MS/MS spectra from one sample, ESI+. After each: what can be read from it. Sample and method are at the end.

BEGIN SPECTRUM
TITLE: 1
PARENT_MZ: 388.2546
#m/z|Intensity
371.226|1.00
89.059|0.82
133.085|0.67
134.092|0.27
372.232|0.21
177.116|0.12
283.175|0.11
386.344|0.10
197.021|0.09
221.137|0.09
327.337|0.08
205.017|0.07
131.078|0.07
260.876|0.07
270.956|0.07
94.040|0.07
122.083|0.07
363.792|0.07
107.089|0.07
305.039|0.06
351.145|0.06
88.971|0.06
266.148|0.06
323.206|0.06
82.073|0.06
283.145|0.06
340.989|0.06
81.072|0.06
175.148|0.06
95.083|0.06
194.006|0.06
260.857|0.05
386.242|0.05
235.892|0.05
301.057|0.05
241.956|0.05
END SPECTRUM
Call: Fragments: 371.226 C16H35O9+, 133.085 C6H13O3+, 89.059 C4H9O2+. Likely Octaethylene glycol, OCCOCCOCCOCCOCCOCCOCCOCCO (C16H34O9, [M+NH4]+). tR 34 s.
Ranked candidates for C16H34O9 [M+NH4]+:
83% Octaethylene glycol, OCCOCCOCCOCCOCCOCCOCCOCCO
17% none of these

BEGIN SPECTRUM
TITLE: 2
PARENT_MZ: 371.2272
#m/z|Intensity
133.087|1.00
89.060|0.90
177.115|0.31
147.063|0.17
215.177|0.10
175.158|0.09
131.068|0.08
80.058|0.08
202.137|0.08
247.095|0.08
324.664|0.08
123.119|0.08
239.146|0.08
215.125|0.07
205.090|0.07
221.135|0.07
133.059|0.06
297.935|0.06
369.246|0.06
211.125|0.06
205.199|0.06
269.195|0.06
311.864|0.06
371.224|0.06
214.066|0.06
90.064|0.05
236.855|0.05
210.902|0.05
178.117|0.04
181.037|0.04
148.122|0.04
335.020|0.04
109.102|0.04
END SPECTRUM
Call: Fragment formulas: 133.087 C6H13O3+, 89.060 C4H9O2+. Best ion formula, uncertain: C16H35O9+. tR 35 s.

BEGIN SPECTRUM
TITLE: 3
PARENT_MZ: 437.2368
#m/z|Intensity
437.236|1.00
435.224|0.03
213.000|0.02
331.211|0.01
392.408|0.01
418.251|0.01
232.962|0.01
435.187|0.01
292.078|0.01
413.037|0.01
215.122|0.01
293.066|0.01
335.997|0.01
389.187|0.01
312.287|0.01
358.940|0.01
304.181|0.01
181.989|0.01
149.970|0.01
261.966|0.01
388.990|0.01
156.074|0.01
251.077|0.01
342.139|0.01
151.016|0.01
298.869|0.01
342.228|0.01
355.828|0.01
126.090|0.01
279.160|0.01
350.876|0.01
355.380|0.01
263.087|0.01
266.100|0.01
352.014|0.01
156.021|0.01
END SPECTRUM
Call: Best ion formula, uncertain: C18H38NaO10+. Another ion of the same compound would help confirm this. tR 35 s.

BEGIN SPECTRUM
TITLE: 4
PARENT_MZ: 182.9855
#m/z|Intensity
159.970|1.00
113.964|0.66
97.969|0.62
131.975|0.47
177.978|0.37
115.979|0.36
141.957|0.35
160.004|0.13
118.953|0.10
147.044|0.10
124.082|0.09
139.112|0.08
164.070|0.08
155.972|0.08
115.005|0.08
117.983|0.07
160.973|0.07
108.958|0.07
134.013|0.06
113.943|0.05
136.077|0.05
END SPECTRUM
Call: Likely inorganic or metal-containing ion. tR 36 s.

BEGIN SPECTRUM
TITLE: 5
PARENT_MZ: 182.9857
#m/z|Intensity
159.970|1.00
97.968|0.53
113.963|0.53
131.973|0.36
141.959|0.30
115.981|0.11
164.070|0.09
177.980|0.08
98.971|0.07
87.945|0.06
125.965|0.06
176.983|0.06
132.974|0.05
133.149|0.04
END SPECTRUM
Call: Likely inorganic or metal-containing ion. tR 37 s.

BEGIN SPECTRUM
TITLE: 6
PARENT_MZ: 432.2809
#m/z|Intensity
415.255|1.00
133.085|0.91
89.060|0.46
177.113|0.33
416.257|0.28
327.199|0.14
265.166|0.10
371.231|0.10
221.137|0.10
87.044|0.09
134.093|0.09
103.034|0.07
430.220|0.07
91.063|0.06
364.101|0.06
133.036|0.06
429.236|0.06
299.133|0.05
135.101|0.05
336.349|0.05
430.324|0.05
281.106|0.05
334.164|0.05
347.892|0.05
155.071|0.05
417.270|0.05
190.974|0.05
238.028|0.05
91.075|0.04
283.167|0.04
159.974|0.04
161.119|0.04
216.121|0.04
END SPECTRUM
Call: Mass differences fit NH3 to 415.255. Best ion formula, uncertain: C18H42NO10+. A better scan would help confirm this. tR 38 s.

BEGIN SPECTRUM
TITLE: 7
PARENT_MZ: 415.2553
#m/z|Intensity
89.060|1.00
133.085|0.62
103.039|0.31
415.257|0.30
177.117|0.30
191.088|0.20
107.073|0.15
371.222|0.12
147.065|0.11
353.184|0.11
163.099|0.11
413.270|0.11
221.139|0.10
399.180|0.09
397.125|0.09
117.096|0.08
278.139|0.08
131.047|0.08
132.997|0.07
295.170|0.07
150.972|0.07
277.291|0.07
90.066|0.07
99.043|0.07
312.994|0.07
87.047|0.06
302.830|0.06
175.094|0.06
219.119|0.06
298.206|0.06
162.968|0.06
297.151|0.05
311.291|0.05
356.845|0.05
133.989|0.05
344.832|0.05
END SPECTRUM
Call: Assigned ions: 103.039 C4H7O3+, 89.060 C4H9O2+. Likely Nonaethylene glycol, OCCOCCOCCOCCOCCOCCOCCOCCOCCO (C18H38O10, [M+H]+). tR 38 s.

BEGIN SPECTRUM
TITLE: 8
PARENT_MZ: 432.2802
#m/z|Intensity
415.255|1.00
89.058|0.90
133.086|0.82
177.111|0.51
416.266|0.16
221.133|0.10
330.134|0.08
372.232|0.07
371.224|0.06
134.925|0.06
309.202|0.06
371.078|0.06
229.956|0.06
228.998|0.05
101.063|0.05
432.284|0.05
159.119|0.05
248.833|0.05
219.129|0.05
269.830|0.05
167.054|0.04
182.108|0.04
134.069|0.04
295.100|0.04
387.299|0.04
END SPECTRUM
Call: Mass differences fit NH3 to 415.255. Best ion formula, uncertain: C18H42NO10+. A better scan would help confirm this. tR 38 s.

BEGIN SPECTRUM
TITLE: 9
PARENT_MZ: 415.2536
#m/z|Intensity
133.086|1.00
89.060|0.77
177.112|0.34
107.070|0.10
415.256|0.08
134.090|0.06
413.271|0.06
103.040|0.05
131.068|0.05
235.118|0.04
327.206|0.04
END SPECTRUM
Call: Peaks explained: 133.086 C6H13O3+, 89.060 C4H9O2+. [M+H]+ of C18H38O10; best candidate, uncertain: Nonaethylene glycol, OCCOCCOCCOCCOCCOCCOCCOCCOCCO. Class: Organooxygen compounds. tR 39 s.
Ranked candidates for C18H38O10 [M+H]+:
56% Nonaethylene glycol, OCCOCCOCCOCCOCCOCCOCCOCCOCCO
44% none of these

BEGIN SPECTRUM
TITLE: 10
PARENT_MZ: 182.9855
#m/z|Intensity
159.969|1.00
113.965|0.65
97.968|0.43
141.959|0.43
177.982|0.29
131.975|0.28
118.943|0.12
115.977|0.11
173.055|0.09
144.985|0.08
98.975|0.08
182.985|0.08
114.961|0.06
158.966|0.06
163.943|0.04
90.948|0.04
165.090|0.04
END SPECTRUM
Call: Likely inorganic or metal-containing ion. tR 39 s.

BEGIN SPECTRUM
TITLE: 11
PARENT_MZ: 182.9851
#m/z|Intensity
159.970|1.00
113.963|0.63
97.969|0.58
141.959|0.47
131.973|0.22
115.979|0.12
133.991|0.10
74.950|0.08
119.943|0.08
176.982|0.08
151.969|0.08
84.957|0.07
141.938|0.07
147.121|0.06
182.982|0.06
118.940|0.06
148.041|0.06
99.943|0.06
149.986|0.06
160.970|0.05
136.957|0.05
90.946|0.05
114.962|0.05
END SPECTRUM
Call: Likely inorganic or metal-containing ion. tR 40 s.

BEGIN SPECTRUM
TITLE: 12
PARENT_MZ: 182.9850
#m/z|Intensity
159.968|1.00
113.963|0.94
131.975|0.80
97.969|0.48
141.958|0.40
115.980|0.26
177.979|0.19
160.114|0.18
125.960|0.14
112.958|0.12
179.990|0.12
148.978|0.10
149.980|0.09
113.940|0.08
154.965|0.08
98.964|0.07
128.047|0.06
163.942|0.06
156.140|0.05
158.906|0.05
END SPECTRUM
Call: Likely inorganic or metal-containing ion. tR 42 s.

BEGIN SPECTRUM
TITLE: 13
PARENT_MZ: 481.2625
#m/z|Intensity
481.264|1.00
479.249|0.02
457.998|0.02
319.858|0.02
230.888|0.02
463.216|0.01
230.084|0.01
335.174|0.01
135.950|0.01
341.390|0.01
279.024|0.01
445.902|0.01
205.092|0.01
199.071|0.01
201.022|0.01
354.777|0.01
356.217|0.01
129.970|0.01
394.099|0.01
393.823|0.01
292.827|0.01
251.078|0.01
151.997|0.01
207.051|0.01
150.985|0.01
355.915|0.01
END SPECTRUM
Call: The ion is C20H42NaO11+. Another ion of the same compound would help confirm this. tR 44 s.

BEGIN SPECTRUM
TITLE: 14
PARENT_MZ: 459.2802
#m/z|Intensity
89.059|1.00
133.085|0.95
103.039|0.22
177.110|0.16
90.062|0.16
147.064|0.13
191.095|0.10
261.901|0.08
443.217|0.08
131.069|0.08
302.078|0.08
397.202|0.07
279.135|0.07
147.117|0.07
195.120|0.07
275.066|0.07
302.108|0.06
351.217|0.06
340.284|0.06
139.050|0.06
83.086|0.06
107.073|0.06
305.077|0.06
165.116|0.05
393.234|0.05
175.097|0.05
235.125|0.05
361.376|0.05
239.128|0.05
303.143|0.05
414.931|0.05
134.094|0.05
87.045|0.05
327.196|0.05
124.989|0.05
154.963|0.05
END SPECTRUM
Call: Assigned ions: 147.117 C11H15+, 147.064 C6H11O4+, 133.085 C6H13O3+, 131.069 C6H11O3+, 103.039 C4H7O3+, 89.059 C4H9O2+. Likely decaethylene glycol, OCCOCCOCCOCCOCCOCCOCCOCCOCCOCCO (C20H42O11, [M+H]+). Class: Organooxygen compounds. tR 48 s.
Ranked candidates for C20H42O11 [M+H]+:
83% decaethylene glycol, OCCOCCOCCOCCOCCOCCOCCOCCOCCOCCO
17% none of these

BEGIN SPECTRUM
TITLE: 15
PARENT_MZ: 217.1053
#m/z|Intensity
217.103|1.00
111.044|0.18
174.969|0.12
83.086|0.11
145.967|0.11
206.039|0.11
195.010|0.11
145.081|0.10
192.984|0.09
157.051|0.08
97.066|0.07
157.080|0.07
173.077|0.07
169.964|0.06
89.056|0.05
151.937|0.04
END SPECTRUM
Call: By mass alone: 111.044 C6H7O2+. No formula scored well. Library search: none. tR 52 s.

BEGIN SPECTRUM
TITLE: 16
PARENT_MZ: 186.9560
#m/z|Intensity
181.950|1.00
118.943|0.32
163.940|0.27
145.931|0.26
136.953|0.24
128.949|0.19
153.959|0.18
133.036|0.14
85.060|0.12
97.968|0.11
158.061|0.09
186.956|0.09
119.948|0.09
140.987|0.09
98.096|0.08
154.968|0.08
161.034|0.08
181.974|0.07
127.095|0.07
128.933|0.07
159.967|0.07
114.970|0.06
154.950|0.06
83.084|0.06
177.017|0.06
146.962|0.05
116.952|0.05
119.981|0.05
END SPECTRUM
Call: Likely inorganic or metal-containing ion. tR 56 s.

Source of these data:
Organism or sample type: Homo sapiens
Instrument: maXis
Preparation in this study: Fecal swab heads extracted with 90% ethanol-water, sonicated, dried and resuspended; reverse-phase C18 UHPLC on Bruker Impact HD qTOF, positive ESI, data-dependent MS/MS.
Material: feces (swab extract)
Extract: 90% ethanol-water
Data set: AMG Veg 500 09222016
